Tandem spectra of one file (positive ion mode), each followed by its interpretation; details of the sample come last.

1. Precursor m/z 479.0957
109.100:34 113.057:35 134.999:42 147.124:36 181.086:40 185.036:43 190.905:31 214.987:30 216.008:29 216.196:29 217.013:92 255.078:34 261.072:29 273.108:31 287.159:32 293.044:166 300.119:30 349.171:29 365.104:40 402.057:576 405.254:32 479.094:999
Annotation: The ion is C30H23S3+. This scan alone may not settle the call. Elutes at 12.5 min.

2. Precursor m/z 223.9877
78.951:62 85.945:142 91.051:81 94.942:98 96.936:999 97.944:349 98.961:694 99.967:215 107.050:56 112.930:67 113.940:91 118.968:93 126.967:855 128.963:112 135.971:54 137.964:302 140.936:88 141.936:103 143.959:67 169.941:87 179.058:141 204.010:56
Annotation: Likely inorganic or metal-containing ion. Estimated probability 0.80. Elutes at 12.7 min.

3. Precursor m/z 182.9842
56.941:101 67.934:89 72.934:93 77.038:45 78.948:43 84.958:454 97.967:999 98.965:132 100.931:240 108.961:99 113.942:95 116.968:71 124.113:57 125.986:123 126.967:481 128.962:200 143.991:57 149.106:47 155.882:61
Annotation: Likely inorganic or metal-containing ion. Estimated probability 0.80. Elutes at 13.1 min.

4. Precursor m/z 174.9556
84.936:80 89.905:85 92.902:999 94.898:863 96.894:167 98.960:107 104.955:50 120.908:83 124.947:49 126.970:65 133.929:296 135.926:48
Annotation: Likely inorganic or metal-containing ion. Estimated probability 0.80. Elutes at 12.8 min.

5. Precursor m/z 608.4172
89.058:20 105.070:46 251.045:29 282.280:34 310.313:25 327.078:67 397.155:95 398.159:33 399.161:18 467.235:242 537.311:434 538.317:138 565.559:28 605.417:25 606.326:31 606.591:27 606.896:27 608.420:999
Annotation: Tentative composition C36H60NNaO3P+. This ion alone may not settle the call. Elutes at 12.2 min.

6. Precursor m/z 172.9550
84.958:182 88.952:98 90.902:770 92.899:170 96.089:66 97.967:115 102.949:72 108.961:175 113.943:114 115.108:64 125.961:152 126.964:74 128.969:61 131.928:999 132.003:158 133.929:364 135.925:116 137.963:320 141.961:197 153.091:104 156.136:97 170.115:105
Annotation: Likely inorganic or metal-containing ion. Estimated probability 0.80. Elutes at 13.2 min.

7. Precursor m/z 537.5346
264.269:182 282.278:999[C18H36NO+] 283.281:242 299.304:200[C18H39N2O+] 318.791:42 363.790:109 408.790:40 453.784:84 537.536:46[C34H69N2O2+ precursor]
Annotation: [M+H]+ of C34H68N2O2; a weak lead is N-[2-(hexadecanoylamino)ethyl]hexadecanamide, CCCCCCCCCCCCCCCC(=O)NCCNC(=O)CCCCCCCCCCCCCCC or something close to it. This scan alone may not settle the call. Estimated probability 0.68. Elutes at 12.4 min.
Chance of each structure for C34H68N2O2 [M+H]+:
- N-[2-(hexadecanoylamino)ethyl]hexadecanamide, CCCCCCCCCCCCCCCC(=O)NCCNC(=O)CCCCCCCCCCCCCCC 68%
- 2-hexyl-N-[2-(2-hexyldecanoylamino)ethyl]decanamide, CCCCCCCCC(CCCCCC)C(=O)NCCNC(=O)C(CCCCCC)CCCCCCCC 4%
- other 28%

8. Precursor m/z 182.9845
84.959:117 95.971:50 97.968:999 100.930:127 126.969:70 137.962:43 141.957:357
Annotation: Likely inorganic or metal-containing ion. Estimated probability 0.80. Elutes at 14.2 min.

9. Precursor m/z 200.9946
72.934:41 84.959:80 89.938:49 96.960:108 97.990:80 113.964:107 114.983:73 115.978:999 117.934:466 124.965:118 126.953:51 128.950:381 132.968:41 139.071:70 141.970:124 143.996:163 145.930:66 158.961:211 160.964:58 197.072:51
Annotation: Likely inorganic or metal-containing ion. Estimated probability 0.80. Elutes at 13.7 min.

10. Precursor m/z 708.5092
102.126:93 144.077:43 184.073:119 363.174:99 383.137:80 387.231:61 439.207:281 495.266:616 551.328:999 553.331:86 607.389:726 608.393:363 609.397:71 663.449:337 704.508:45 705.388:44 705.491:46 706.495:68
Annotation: Neutral losses: C2H7N to 663.449. Fragments with one fitting formula: 102.126 C6H16N+. No confident formula. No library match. Elutes at 12.3 min.

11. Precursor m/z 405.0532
185.041:380[C12H9S+] 186.048:108[C12H10S+•] 219.002:323[C12H8ClS+] 220.999:105 250.975:58[C12H8ClS2+] 260.064:59 261.073:66 262.078:45 283.260:61 296.042:127 328.014:999[C18H13ClS2+•] 330.011:424 405.053:970[C24H18ClS2+ precursor]
Annotation: Likely formula C24H18ClS2 ([M]+, ion C24H18ClS2+). Estimated probability 0.88. Elutes at 12.5 min.
Chance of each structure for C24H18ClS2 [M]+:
- Clc1ccc(Sc2ccc([S+](c3ccccc3)c3ccccc3)cc2)cc1 (in silico) 18%
- (4-chlorophenyl)-phenyl-(4-phenylsulfanylphenyl)sulfanium, Clc1ccc([S+](c2ccccc2)c2ccc(Sc3ccccc3)cc2)cc1 8%
- other 74%

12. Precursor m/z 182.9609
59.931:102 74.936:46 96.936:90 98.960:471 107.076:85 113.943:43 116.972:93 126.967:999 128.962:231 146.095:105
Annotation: Likely inorganic or metal-containing ion. Estimated probability 0.80. Elutes at 12.7 min.

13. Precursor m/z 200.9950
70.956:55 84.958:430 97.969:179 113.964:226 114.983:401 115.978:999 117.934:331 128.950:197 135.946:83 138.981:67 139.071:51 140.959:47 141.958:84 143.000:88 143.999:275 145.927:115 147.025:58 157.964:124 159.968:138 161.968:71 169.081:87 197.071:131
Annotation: Likely inorganic or metal-containing ion. Estimated probability 0.80. Elutes at 14.7 min.

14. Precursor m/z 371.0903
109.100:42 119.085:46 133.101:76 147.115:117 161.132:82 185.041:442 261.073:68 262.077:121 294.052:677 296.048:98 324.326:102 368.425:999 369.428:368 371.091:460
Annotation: Tentative composition C24H19S2+. Elutes at 12.3 min.

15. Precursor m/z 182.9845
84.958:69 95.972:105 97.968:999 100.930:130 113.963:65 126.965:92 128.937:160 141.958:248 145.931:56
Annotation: Likely inorganic or metal-containing ion. Estimated probability 0.80. Elutes at 13.8 min.

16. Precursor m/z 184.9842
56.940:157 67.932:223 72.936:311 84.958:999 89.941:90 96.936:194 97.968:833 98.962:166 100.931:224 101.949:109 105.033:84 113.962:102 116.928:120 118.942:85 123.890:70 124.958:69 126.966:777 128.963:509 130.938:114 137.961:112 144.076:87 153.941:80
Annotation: Likely inorganic or metal-containing ion. Estimated probability 0.80. Elutes at 13.0 min.

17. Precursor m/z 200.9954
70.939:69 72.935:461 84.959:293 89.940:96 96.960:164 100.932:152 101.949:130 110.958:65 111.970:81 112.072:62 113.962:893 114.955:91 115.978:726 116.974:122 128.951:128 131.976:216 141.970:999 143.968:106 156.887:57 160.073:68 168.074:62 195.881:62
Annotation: Likely inorganic or metal-containing ion. Estimated probability 0.80. Elutes at 13.2 min.

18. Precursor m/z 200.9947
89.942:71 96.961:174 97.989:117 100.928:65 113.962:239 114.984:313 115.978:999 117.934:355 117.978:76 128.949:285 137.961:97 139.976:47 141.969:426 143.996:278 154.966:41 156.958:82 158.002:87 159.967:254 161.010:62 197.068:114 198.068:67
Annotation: Likely inorganic or metal-containing ion. Estimated probability 0.80. Elutes at 14.4 min.

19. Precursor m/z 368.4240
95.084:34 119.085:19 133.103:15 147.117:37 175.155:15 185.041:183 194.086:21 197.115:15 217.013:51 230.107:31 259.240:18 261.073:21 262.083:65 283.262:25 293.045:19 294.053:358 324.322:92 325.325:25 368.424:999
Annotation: Fragments with one fitting formula: 147.117 C11H15+, 119.085 C9H11+. No confident formula. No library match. Elutes at 12.4 min.

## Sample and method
MS platform: impact
Run type: medium control
Medium: SCFM1 with 0.5% porcine gastric mucin
Time: 72 h
Data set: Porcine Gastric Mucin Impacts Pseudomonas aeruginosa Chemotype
